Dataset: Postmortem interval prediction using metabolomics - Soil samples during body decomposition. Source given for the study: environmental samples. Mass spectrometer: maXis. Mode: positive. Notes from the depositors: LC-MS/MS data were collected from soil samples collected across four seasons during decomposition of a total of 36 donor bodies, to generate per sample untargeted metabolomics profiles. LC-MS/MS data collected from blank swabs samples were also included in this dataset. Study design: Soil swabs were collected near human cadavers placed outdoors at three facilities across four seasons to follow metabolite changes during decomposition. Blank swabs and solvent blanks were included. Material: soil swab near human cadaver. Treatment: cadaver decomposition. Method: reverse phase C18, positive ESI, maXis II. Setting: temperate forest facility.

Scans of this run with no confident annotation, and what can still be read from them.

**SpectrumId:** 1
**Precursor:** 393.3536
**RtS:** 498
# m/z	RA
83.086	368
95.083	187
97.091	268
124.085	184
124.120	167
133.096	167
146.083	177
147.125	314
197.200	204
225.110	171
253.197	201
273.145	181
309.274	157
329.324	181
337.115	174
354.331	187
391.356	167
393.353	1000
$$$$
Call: Fragments with one fitting formula: 147.125 C5H15N4O+, 83.086 C6H11+.

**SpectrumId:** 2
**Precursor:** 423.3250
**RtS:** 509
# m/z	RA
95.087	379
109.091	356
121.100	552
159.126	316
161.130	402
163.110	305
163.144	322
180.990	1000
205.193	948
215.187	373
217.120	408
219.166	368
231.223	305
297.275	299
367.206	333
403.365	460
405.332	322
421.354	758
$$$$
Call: Fragments with one fitting formula: 95.087 C7H11+.

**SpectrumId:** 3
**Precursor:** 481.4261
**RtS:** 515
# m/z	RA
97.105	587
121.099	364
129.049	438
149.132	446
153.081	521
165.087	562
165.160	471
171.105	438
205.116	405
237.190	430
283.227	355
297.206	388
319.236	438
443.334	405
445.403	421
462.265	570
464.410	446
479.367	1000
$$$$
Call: Losses from the precursor: 2 H2O to 445.403.
